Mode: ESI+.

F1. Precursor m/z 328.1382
84.046; 78 | 84.082; 61
85.030; 207 | 87.045; 74 C4H7O2+
89.061; 91 | 95.050; 79
97.030; 224 | 99.046; 79
107.087; 66 | 109.066; 82
113.061; 64 | 115.040; 85 C5H7O3+
116.072; 105 | 120.067; 78
120.081; 387 C8H10N+ | 127.040; 209
132.082; 385 | 135.046; 72
151.076; 66 C9H11O2+ (loss of C6H11NO5) | 166.088; 315
167.036; 68 | 167.071; 71 C9H11O3+ (loss of C6H11NO4)
168.067; 66 | 178.089; 368
201.046; 66 | 215.004; 70
215.025; 71 | 227.004; 63
229.040; 85 | 244.100; 78
264.127; 346 | 292.117; 877 C15H18NO5+ (loss of 2 H2O)
300.049; 61 | 301.323; 66
310.128; 1000 C15H20NO6+ (loss of H2O) | 311.135; 123 C15H21NO6+•
Annotation: Likely formula C15H21NO7 ([M+H]+, ion C15H22NO7+). Elutes at 0.7 min.

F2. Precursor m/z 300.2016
81.071; 84 | 83.050; 38
84.082; 74 | 85.029; 66
86.097; 49 | 87.045; 797 C4H7O2+
88.049; 65 | 89.061; 38
95.050; 30 | 97.030; 30
97.066; 37 | 99.045; 85
102.092; 1000 | 109.066; 35
111.045; 36 | 123.117; 246 C9H15+ (loss of C3H15NO7)
131.070; 198 C6H11O3+ (loss of C6H19NO4) | 139.040; 36
145.051; 35 | 149.061; 33
151.039; 195 | 167.073; 81
169.049; 337 | 181.050; 115
201.045; 36 | 202.110; 108
215.060; 35 | 219.126; 336
237.133; 182 C10H21O6+ (loss of C2H9NO) | 255.057; 77
283.170; 33
Annotation: The ion is C12H30NO7+. Likely class: Organooxygen compounds. A better scan would help confirm this. Elutes at 0.7 min.

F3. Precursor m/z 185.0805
79.055; 244 C6H7+ (loss of C3H6O4) | 81.070; 432 C6H9+ (loss of C3H4O4)
84.960; 145 | 85.029; 198 C4H5O2+ (loss of C5H8O2)
85.065; 178 C5H9O+ (loss of C4H4O3) | 87.045; 171 C4H7O2+ (loss of C5H6O2)
93.070; 212 C7H9+ (loss of C2H4O4) | 95.050; 277 C6H7O+ (loss of C3H6O3)
95.086; 256 C7H11+ (loss of C2H2O4) | 97.065; 345 C6H9O+ (loss of C3H4O3)
98.060; 385 | 99.081; 170 C6H11O+ (loss of C3H2O3)
102.092; 1000 | 107.086; 186 C8H11+ (loss of CH2O4)
109.065; 501 C7H9O+ (loss of C2H4O3) | 111.044; 157 C6H7O2+ (loss of C3H6O2)
111.081; 157 C7H11O+ (loss of C2H2O3) | 117.980; 190
121.065; 360 C8H9O+ (loss of CH2O2 + H2O) | 123.081; 243
125.060; 423 C7H9O2+ (loss of C2H4O2) | 125.109; 170
126.091; 595 | 127.075; 198 C7H11O2+ (loss of C2H2O2)
138.091; 148 | 139.075; 285 C8H11O2+ (loss of CH2O2)
140.072; 222 | 141.055; 228 C7H9O3+ (loss of C2H4O)
141.091; 447 C8H13O2+ (loss of CO2) | 149.062; 222
153.055; 272 C8H9O3+ (loss of CH4O) | 163.940; 155
166.089; 222 | 167.070; 221 C9H11O3+ (loss of H2O)
167.109; 171 | 185.083; 219 C9H13O4+ precursor
Annotation: Likely formula C9H12O4 ([M+H]+, ion C9H13O4+). Elutes at 0.7 min.

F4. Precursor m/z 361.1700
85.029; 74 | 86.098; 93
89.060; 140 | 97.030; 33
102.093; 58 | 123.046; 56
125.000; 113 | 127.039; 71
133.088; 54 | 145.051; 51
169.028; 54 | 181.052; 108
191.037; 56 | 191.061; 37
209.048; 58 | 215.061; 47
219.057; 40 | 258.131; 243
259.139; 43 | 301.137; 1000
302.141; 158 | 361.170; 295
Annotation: By mass alone: 127.039 C6H7O3+, 89.060 C4H9O2+, 85.029 C4H5O2+. Elutes at 0.7 min.

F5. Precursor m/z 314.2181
89.060; 140 C4H9O2+ | 95.050; 47
101.061; 94 | 105.034; 196 C7H5O+
114.093; 52 | 133.088; 77
149.060; 1000 C9H9O2+ (loss of C4H23NO5) | 150.063; 91
215.059; 33 | 269.159; 249 C11H25O7+ (loss of C2H7N)
Annotation: Ion formula probably C13H32NO7+. Elutes at 0.7 min.

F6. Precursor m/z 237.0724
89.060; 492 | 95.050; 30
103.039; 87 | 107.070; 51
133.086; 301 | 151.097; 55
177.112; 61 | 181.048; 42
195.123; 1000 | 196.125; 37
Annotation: By mass alone: 133.086 C6H13O3+, 107.070 C4H11O3+, 103.039 C4H7O3+, 89.060 C4H9O2+. Elutes at 0.7 min.

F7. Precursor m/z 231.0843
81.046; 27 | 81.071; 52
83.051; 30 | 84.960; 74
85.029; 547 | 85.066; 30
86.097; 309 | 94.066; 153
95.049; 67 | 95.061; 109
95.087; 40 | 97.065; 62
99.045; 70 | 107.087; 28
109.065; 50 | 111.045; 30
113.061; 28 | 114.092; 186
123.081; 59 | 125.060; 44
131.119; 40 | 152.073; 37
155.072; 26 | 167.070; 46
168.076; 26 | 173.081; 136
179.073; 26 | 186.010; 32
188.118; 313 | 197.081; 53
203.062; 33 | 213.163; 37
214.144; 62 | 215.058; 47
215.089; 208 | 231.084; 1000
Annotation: By mass alone: 95.061 C5H7N2+, 95.049 C6H7O+, 94.066 C6H8N+, 81.071 C6H9+. Elutes at 0.7 min.

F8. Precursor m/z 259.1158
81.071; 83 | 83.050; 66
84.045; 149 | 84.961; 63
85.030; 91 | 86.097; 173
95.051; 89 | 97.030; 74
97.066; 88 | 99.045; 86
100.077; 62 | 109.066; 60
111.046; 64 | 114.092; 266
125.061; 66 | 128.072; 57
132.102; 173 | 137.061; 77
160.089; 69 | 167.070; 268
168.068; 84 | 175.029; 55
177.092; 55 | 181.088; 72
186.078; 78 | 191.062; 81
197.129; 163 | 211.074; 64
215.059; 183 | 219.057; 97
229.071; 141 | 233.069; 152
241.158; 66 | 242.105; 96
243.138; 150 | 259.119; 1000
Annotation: By mass alone: 114.092 C6H12NO+, 86.097 C5H12N+, 84.045 C4H6NO+. Elutes at 0.7 min.

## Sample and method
Listed for the study as a whole: Homo sapiens, environmental samples
MS platform: Orbitrap (Q-Exactive)
Study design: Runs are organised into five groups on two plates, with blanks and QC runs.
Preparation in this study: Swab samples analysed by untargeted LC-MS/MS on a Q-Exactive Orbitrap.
Material: swab
